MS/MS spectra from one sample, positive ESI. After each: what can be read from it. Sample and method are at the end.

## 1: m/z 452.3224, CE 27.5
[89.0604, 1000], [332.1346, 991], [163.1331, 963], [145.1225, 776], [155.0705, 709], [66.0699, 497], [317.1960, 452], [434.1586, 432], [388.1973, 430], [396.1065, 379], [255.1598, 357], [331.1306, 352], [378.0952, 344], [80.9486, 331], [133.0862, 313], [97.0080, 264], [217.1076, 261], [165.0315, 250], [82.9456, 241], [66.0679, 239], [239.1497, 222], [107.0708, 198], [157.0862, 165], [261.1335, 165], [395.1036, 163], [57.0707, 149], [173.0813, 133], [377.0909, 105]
[M+NH4]+ of C22H42O8; probably Bis[2-(2-butoxyethoxy)ethyl] hexandioate, CCCCOCCOCCOC(=O)CCCCC(=O)OCCOCCOCCCC or a near isomer. Some main peaks are unassigned, so the spectrum may be mixed. The spectrum may be mixed. Elutes at 1.0 min.

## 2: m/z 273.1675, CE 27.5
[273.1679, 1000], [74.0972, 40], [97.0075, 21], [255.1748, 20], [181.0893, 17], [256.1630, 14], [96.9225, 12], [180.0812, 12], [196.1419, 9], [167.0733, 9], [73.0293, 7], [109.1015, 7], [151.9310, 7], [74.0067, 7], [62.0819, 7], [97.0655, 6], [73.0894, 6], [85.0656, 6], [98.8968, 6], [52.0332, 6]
Composition C12H26NaO5+; not identified further. Another ion of the same compound would help confirm this. Elutes at 1.0 min.

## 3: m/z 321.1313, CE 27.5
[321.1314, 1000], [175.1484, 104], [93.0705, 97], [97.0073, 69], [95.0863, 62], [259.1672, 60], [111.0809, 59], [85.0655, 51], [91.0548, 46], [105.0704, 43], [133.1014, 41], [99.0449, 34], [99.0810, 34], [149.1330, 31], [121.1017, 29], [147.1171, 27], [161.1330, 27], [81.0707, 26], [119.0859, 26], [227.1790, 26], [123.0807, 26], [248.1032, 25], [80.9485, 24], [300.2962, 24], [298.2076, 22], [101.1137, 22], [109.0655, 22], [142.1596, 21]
Composition C12H26KO7+; not identified further. Another ion of the same compound would help confirm this. (p = 0.95) The spectrum may be mixed. Elutes at 1.0 min.
Assigned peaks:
  81.0707: C6H9+
  85.0655: C5H9O+
  91.0548: C7H7+
  93.0705: C7H9+
  95.0863: C7H11+
  99.0449: C5H7O2+
  99.0810: C6H11O+
  105.0704: C8H9+
  109.0655: C7H9O+
  111.0809: C7H11O+
  119.0859: C9H11+
  121.1017: C9H13+
  123.0807: C8H11O+
  133.1014: C10H13+
  147.1171: C11H15+
  149.1330: C11H17+
  161.1330: C12H17+
  321.1314: precursor

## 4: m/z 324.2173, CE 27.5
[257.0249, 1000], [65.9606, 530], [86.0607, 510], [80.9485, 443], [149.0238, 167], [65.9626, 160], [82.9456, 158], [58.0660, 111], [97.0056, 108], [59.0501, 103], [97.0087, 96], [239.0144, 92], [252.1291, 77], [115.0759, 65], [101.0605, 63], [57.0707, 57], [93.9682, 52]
Composition C18H30NO4+; not identified further. A better scan would help confirm this. Elutes at 1.0 min.

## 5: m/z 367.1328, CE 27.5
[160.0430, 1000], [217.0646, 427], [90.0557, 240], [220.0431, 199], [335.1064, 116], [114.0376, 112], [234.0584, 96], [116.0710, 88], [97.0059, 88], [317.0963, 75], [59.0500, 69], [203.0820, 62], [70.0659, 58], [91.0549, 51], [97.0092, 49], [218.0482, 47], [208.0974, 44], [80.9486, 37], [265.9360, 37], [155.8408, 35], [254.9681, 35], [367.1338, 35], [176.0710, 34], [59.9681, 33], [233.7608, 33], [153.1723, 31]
[M+H]+ of C17H22N2O5S, probably COC(=O)C(NC(=O)Cc1ccccc1)C1NC(C(=O)O)C(C)(C)S1. Likely class: Carboxylic acids and derivatives. (p = 0.71). Elutes at 1.1 min.
Assigned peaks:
  59.0500: C3H7O+
  70.0659: C4H8N+
  90.0557: C3H8NO2+
  91.0549: C7H7+ benzyl/tropylium
  114.0376: C5H8NS+
  116.0710: C5H10NO2+
  160.0430: C6H10NO2S+
  203.0820: C11H11N2O2+
  208.0974: C11H14NO3+
  218.0482: C8H12NO4S+
  220.0431: C11H10NO2S+
  234.0584: C12H12NO2S+
  317.0963: C16H17N2O3S+ (CH6O2 lost)
  335.1064: C16H19N2O4S+ (CH4O lost)
  367.1338: precursor
Chance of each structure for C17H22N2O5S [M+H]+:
  COC(=O)C(NC(=O)Cc1ccccc1)C1NC(C(=O)O)C(C)(C)S1: 71%
  something else: 29%

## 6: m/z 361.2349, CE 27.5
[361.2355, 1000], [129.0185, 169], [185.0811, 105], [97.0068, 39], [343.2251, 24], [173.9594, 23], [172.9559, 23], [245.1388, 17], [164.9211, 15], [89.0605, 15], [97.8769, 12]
Best ion formula, uncertain: C20H34NaO4+. Another ion of the same compound would help confirm this. (p = 0.68). Elutes at 1.1 min.
Assigned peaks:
  129.0185: C5H5O4+
  185.0811: C9H13O4+
  343.2251: C20H32NaO3+ (H2O lost)
  361.2355: precursor

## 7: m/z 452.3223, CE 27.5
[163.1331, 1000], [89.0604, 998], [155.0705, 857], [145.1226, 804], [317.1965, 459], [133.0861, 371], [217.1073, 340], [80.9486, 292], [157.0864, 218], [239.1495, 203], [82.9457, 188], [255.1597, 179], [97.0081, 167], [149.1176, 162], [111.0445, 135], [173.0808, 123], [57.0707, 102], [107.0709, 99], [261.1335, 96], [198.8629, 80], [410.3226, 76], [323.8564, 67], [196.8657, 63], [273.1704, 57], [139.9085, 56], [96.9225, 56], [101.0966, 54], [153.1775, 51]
[M+NH4]+ of C22H42O8, probably Bis[2-(2-butoxyethoxy)ethyl] hexandioate, CCCCOCCOCCOC(=O)CCCCC(=O)OCCOCCOCCCC. (p = 0.71). Elutes at 1.1 min.
Assigned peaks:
  57.0707: C4H9+
  89.0604: C4H9O2+
  101.0966: C6H13O+
  107.0709: C4H11O3+
  111.0445: C6H7O2+
  133.0861: C6H13O3+
  145.1226: C8H17O2+
  149.1176: C7H17O3+
  155.0705: C8H11O3+
  157.0864: C8H13O3+
  163.1331: C8H19O3+
  173.0808: C8H13O4+
  217.1073: C10H17O5+
  239.1495: C10H23O6+
Chance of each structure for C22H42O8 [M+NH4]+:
  Bis[2-(2-butoxyethoxy)ethyl] hexandioate, CCCCOCCOCCOC(=O)CCCCC(=O)OCCOCCOCCCC: 71%
  something else: 29%

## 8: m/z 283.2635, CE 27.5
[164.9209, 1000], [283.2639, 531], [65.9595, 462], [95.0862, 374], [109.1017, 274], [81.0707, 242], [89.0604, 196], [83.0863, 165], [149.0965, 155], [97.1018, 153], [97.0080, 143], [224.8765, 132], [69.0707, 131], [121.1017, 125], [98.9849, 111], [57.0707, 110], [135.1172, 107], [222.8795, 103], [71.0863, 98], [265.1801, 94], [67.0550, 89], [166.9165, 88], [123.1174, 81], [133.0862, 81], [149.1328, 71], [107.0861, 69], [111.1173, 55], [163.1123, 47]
C18H35O2+; most likely C18H34O2 as [M+H]+. No structure assigned. The spectrum may be mixed. Elutes at 1.2 min.

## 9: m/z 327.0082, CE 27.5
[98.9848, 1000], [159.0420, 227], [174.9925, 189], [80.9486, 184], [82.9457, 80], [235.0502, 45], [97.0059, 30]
Best ion formula, uncertain: C9H19Cl3O4P+. Elutes at 1.2 min.

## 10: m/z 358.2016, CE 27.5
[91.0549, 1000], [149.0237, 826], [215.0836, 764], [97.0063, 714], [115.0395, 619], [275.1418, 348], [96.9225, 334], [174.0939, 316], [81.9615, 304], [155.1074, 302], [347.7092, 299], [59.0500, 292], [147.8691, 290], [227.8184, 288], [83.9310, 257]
Best ion formula, uncertain: C21H28NO4+. Some main peaks are unassigned, so the spectrum may be mixed. Elutes at 1.2 min.

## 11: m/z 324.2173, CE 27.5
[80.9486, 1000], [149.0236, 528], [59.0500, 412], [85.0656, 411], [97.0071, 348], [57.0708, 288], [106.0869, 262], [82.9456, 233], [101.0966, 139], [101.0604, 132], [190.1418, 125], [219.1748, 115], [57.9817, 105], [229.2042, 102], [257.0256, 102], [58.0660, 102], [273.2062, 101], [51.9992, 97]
Composition C18H30NO4+; not identified further. Likely class: Benzene and substituted derivatives. (p = 0.96). Elutes at 1.2 min.
Assigned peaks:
  57.0708: C4H9+
  59.0500: C3H7O+
  85.0656: C5H9O+
  101.0604: C5H9O2+
  101.0966: C6H13O+
  149.0236: C8H5O3+
  219.1748: C15H23O+

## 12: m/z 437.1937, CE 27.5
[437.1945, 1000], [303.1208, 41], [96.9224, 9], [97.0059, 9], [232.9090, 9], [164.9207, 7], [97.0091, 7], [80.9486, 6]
Best ion formula, uncertain: C24H30NaO6+. A better scan would help confirm this. (p = 0.78). Elutes at 1.2 min.
Assigned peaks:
  303.1208: C15H20NaO5+
  437.1945: precursor

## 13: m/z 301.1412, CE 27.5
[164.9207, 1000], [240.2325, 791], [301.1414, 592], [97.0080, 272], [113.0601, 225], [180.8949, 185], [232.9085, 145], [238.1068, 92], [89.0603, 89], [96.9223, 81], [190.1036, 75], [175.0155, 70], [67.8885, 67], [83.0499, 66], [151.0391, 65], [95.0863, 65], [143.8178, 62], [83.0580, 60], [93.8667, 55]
Best ion formula, uncertain: C16H22NaO4+. A better scan would help confirm this. Some main peaks are unassigned, so the spectrum may be mixed. Elutes at 1.3 min.

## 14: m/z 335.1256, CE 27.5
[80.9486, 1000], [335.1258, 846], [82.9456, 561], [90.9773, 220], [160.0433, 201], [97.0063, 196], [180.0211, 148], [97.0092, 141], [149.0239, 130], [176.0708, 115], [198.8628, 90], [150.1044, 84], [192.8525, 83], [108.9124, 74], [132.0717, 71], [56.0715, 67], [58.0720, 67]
Composition C19H20NaO4+; not identified further. Another ion of the same compound would help confirm this. Some main peaks are unassigned, so the spectrum may be mixed. The spectrum may be mixed. Elutes at 1.3 min.

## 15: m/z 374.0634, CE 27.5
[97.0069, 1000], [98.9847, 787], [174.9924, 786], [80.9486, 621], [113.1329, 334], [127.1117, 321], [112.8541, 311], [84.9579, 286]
Reads as inorganic or metal-containing ion. A better scan would help confirm this. (p = 0.78). Elutes at 1.3 min.

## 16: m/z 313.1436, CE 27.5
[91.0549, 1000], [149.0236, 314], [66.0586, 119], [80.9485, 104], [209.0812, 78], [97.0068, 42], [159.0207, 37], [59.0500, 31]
[M+H]+ of C19H20O4; probably Benzyl butyl phthalate, CCCCOC(=O)c1ccccc1C(=O)OCc1ccccc1 or a near isomer. Likely class: Benzene and substituted derivatives. (p = 0.81). Elutes at 1.3 min.
Assigned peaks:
  91.0549: C7H7+
  149.0236: C8H5O3+
  209.0812: C11H13O4+
Chance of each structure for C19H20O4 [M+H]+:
  Benzyl butyl phthalate, CCCCOC(=O)c1ccccc1C(=O)OCc1ccccc1: 81%
  something else: 19%

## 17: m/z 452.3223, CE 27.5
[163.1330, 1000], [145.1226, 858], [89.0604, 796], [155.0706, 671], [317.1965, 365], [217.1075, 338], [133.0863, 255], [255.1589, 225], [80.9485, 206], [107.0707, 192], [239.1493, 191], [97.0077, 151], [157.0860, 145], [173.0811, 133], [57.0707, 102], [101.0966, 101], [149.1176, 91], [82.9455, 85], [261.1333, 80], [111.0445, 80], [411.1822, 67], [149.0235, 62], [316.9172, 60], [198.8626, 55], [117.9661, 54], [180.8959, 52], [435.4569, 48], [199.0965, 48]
[M+NH4]+ of C22H42O8, probably Bis[2-(2-butoxyethoxy)ethyl] hexandioate, CCCCOCCOCCOC(=O)CCCCC(=O)OCCOCCOCCCC. (p = 0.71). Elutes at 1.3 min.
Assigned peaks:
  57.0707: C4H9+
  89.0604: C4H9O2+
  101.0966: C6H13O+
  107.0707: C4H11O3+
  111.0445: C6H7O2+
  133.0863: C6H13O3+
  145.1226: C8H17O2+
  149.0235: C8H5O3+
  149.1176: C7H17O3+
  155.0706: C8H11O3+
  157.0860: C8H13O3+
  163.1330: C8H19O3+
  173.0811: C8H13O4+
  199.0965: C10H15O4+
  217.1075: C10H17O5+
  239.1493: C10H23O6+
Chance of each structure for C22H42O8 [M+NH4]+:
  Bis[2-(2-butoxyethoxy)ethyl] hexandioate, CCCCOCCOCCOC(=O)CCCCC(=O)OCCOCCOCCCC: 71%
  something else: 29%

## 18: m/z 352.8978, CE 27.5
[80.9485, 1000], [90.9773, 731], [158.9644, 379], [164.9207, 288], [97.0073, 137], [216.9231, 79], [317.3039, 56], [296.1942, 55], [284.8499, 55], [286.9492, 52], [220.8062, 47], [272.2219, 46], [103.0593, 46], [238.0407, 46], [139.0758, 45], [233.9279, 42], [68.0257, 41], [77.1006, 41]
Reads as inorganic or metal-containing ion. (p = 0.80). Elutes at 1.4 min.

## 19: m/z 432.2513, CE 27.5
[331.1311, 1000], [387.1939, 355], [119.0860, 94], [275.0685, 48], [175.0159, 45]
Mass differences fit C2H7N to 387.1939. Formula candidates: C21H39NO6P+ (97% of fragment height). If right, neutral C21H38NO6P, [M+H]+. If C21H39NO6P+: peaks explained: 387.1939 C19H32O6P+, 331.1311 C15H24O6P+, 275.0685 C11H16O6P+, 175.0159 C6H8O4P+, 119.0860 C9H11+. Elutes at 1.4 min.

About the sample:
Organism: Homo sapiens
MS platform: Thermo Q Exactive Orbitrap
Preparation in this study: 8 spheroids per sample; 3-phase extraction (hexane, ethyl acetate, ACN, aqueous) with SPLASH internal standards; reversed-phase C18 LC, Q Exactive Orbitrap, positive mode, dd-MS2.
Extract: ACN phase
Material: Adipocyte spheroids
Strain: TERT-hWA
Method: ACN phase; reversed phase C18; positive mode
Time: day 0
Treatment: adipogenic differentiation cocktail
Dataset: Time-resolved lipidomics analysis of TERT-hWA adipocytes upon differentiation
